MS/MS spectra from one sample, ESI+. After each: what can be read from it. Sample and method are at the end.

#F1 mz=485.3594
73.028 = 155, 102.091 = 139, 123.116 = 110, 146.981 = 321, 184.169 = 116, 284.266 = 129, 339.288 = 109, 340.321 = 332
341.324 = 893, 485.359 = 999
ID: Fragments with one fitting formula: 123.116 C9H15+, 102.091 C5H12NO+, 73.028 C3H5O2+. No confident formula. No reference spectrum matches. Retention time: 16.4 min.

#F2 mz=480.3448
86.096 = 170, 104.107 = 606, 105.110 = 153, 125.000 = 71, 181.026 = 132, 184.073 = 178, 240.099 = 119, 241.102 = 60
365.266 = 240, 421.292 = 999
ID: Fragments: 240.099 C8H19NO5P+, 184.073 C5H15NO4P+, 181.026 C5H10O5P+, 125.000 C2H6O4P+, 104.107 C5H14NO+, 86.096 C5H12N+. Ion formula C24H51NO6P+; adduct and structure open. Retention time: 16.4 min.

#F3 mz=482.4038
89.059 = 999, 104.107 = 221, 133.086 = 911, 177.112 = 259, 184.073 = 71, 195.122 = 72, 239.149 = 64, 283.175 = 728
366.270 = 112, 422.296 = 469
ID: Fragments: 283.175 C12H27O7+, 239.149 C10H23O6+, 195.122 C8H19O5+. Tentative composition C25H56NO7+. Retention time: 16.4 min.

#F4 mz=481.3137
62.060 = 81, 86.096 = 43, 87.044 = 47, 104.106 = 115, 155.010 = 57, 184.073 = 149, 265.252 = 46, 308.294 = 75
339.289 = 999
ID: Fragments with one fitting formula: 104.106 C5H14NO+, 62.060 C2H8NO+. No confident formula. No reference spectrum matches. Retention time: 16.3 min.

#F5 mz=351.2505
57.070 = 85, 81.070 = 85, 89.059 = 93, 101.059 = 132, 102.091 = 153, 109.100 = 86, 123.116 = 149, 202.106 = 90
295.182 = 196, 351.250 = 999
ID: Fragments with one fitting formula: 123.116 C9H15+, 102.091 C5H12NO+, 101.059 C5H9O2+. No confident formula. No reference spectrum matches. Retention time: 16.4 min.

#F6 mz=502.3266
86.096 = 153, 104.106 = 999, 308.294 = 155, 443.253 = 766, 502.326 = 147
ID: Neutral losses: C3H9N to 443.253. Likely formula C24H50NO6P ([M+Na]+, ion C24H50NNaO6P+). Class: Glycerophospholipids. Retention time: 16.4 min.

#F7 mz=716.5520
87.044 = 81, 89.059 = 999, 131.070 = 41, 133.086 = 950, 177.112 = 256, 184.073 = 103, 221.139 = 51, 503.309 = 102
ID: Fragments: 133.086 C6H13O3+, 89.059 C4H9O2+. Likely formula C36H74O12 ([M+NH4]+, ion C36H78NO12+). Retention time: 16.4 min.
Possible structures for C36H74O12 [M+NH4]+ (probability): CCCCCCCCCCCCCCOCCOCCOCCOCCOCCOCCOCCOCCOCCOCCOCCO, p=0.46; something else, p=0.54

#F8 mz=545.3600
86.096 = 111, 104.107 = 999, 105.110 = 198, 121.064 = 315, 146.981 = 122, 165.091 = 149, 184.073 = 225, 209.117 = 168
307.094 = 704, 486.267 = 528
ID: Fragments with one fitting formula: 165.091 C10H13O2+, 121.064 C8H9O+, 104.107 C5H14NO+. No confident formula. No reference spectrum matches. Retention time: 16.4 min.

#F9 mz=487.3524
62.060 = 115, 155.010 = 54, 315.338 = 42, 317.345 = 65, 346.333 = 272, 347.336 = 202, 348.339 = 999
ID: Neutral losses: C2H8NO4P to 346.333. Fragments with one fitting formula: 62.060 C2H8NO+. No confident formula. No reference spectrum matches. Retention time: 16.3 min.

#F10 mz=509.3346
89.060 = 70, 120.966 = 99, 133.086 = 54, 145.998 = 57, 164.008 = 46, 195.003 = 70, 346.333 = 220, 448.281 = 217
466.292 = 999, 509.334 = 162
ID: Tentative composition C24H50N2O7P+. This scan alone may not settle the call. Retention time: 16.3 min.
Possible structures for C24H49N2O7P [M+H]+ (probability): CCCCCCCCCCCCCCCC(=O)NC(COP(=O)([O-])OCC[N+](C)(C)C)C(=O)O, p=0.31; something else, p=0.69

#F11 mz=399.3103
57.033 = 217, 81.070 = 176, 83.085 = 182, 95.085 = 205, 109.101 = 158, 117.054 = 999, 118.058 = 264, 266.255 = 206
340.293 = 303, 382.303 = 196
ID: Main product ions: 117.054 C5H9O3+, 95.085 C7H11+, 57.033 C3H5O+. Tentative composition C23H43O5+. Retention time: 16.4 min.

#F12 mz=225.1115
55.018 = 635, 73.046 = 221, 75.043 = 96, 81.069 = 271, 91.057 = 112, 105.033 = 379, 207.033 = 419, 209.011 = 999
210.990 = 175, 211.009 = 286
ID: Tentative composition C12H17O4+. This scan alone may not settle the call. Retention time: 16.4 min.

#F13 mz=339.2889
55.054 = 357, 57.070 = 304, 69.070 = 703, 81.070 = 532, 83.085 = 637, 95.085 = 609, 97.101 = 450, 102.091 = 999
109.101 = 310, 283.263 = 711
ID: Fragments with one fitting formula: 102.091 C5H12NO+, 83.085 C6H11+, 69.070 C5H9+. No confident formula. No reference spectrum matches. Retention time: 16.3 min.

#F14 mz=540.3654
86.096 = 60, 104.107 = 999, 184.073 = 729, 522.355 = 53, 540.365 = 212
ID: Assigned ions: 522.355 C26H53NO7P+, 184.073 C5H15NO4P+, 104.107 C5H14NO+, 86.096 C5H12N+. Likely formula C26H54NO8P ([M+H]+, ion C26H55NO8P+). Class: Glycerophospholipids. Retention time: 16.3 min.

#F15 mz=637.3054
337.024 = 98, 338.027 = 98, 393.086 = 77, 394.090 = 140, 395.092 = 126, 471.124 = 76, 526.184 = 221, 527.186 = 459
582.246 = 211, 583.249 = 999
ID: [M+Na]+ of C37H43FN2O5; best candidate, uncertain: CC(C)c1c(C(=O)Nc2ccccc2)c(-c2ccccc2)c(-c2ccc(F)cc2)n1CCC(O)CC(O)CC(=O)OC(C)(C)C. This scan alone may not settle the call. Retention time: 16.3 min.
Possible structures for C37H43FN2O5 [M+Na]+ (probability): CC(C)c1c(C(=O)Nc2ccccc2)c(-c2ccccc2)c(-c2ccc(F)cc2)n1CCC(O)CC(O)CC(=O)OC(C)(C)C, p=0.65; something else, p=0.35

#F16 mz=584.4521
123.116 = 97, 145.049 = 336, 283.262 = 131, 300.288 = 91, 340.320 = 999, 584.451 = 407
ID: Fragment formulas: 340.320 C21H42NO2+, 145.049 C6H9O4+. Likely formula C33H61NO7 ([M+H]+, ion C33H62NO7+). Class: Fatty Acyls. Retention time: 16.4 min.
Possible structures for C33H61NO7 [M+H]+ (probability): CCCCCCCCCCCCCCCC(=O)OCCN1C(C)(C)CC(OC(=O)CCC(=O)OCCO)CC1(C)C (in silico), p=0.19; something else, p=0.81

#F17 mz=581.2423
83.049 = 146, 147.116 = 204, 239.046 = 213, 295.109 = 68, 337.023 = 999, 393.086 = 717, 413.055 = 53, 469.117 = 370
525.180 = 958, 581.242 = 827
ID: Neutral losses: C4H8 to 525.180. Fragments with one fitting formula: 147.116 C11H15+, 83.049 C5H7O+. Formula candidates: C29H43O8P2+ 0.10. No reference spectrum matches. Retention time: 16.3 min.

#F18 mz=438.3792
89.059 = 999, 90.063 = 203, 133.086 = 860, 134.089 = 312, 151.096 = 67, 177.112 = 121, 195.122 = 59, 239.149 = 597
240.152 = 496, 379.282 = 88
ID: Peaks explained: 239.149 C10H23O6+, 195.122 C8H19O5+, 151.096 C6H15O4+. Likely formula C23H48O6 ([M+NH4]+, ion C23H52NO6+). Class: Organooxygen compounds. Retention time: 16.4 min.
Possible structures for C23H48O6 [M+NH4]+ (probability): 2-[2-[2-[2-(2-tridecoxyethoxy)ethoxy]ethoxy]ethoxy]ethanol, CCCCCCCCCCCCCOCCOCCOCCOCCOCCO, p=0.13; CCCCCCCCCCCC(C)OCCOCCOCCOCCOCCO (in silico), p=0.08; CCCCCCCC(CCCCC)OCCOCCOCCOCCOCCO, p=0.03; something else, p=0.76

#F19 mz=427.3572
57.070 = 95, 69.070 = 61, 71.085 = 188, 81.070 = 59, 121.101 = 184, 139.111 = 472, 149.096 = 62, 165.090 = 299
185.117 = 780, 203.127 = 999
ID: Fragments with one fitting formula: 139.111 C9H15O+, 121.101 C9H13+, 71.085 C5H11+. No confident formula. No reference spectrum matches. Retention time: 16.4 min.

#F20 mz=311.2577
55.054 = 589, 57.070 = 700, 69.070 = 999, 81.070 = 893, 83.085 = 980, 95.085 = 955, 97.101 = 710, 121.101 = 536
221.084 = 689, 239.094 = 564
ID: Likely formula C19H36O4 ([M+H-H2O]+, ion C19H35O3+). Class: Glycerolipids. Retention time: 16.4 min.

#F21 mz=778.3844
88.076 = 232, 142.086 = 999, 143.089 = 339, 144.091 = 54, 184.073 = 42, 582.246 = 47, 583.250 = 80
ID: Fragments with one fitting formula: 142.086 C7H12NO2+, 88.076 C4H10NO+. No confident formula. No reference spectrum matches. Retention time: 16.3 min.

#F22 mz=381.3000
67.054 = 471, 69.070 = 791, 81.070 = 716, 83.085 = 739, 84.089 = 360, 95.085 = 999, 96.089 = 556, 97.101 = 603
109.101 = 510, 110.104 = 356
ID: Assigned ions: 95.085 C7H11+, 69.070 C5H9+. Tentative composition C23H41O4+. Retention time: 16.3 min.

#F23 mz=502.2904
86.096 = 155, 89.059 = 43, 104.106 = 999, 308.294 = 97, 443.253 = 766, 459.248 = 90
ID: Assigned ions: 443.253 C21H41NaO6P+, 104.106 C5H14NO+. Probably LPE 18:1, C23H46NO7P, as [M+Na]+. Retention time: 16.4 min.

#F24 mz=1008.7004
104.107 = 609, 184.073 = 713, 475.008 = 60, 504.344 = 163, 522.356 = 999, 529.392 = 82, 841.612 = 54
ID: Tentative composition C48H104N3O14P2+. Another ion of the same compound would help confirm this. Retention time: 16.3 min.

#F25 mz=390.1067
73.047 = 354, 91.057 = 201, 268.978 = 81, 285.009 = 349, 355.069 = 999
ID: Likely siloxane background ion. Retention time: 16.5 min.

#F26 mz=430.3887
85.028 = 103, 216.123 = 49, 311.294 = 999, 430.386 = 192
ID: Tentative composition C25H52NO4+. Retention time: 16.5 min.
Possible structures for C25H52NO4 [M]+ (probability): bis(2-hydroxyethyl)-methyl-(2-octadecanoyloxyethyl)azanium, CCCCCCCCCCCCCCCCCC(=O)OCC[N+](C)(CCO)CCO, p=0.45; something else, p=0.55

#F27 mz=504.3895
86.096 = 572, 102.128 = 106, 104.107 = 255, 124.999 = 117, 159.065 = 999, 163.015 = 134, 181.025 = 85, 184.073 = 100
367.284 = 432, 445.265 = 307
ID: Fragments with one fitting formula: 159.065 C7H11O4+, 104.107 C5H14NO+, 86.096 C5H12N+. Formula candidates: C27H54NO7+ 0.37. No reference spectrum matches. Retention time: 16.4 min.

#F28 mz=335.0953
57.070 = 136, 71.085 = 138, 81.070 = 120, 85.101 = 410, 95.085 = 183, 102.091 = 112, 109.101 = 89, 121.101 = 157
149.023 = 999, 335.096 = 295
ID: Fragments with one fitting formula: 121.101 C9H13+, 95.085 C7H11+, 85.101 C6H13+. Formula candidates: C17H17ClFN2O2+ 0.09. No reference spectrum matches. Retention time: 16.5 min.

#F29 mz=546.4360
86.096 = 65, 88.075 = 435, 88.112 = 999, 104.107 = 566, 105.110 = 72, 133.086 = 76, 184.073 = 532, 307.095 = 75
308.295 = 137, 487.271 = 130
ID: Fragments with one fitting formula: 104.107 C5H14NO+, 88.112 C5H14N+, 88.075 C4H10NO+. No confident formula. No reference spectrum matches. Retention time: 16.4 min.

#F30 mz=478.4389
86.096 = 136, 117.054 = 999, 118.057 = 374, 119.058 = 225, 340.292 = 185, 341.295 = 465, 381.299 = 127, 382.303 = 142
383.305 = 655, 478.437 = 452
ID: Fragments with one fitting formula: 117.054 C5H9O3+, 86.096 C5H12N+. No confident formula. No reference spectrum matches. Retention time: 16.4 min.

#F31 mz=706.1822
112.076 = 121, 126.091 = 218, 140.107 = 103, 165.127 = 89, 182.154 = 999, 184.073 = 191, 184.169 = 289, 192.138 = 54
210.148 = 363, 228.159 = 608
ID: Formula candidates: C28H36NO20+ 0.85. Assuming C28H36NO20+: assigned ions: 228.159 C12H22NO3+, 210.148 C12H20NO2+, 182.154 C11H20NO+. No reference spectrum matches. Retention time: 16.4 min.

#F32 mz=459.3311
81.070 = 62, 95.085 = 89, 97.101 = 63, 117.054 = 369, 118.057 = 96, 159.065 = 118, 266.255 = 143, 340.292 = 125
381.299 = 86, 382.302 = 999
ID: Tentative composition C25H47O7+. Another ion of the same compound would help confirm this. Some main peaks are unassigned, so the spectrum may be mixed. Retention time: 16.3 min.

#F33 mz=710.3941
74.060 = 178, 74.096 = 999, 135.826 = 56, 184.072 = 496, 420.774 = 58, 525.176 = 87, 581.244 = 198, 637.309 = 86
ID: Fragments with one fitting formula: 74.096 C4H12N+, 74.060 C3H8NO+. No confident formula. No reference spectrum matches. Retention time: 16.3 min.

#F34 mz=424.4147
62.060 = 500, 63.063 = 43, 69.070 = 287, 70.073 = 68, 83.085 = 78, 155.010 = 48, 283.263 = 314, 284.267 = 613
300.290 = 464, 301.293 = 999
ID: Ion formula C27H54NO2+; adduct and structure open. This scan alone may not settle the call. Some main peaks are unassigned, so the spectrum may be mixed. Retention time: 16.3 min.

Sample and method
Species: Homo sapiens
MS platform: Orbitrap Eclipse
Run details: material: plasma (NIST SRM 1950 reference material)
Title: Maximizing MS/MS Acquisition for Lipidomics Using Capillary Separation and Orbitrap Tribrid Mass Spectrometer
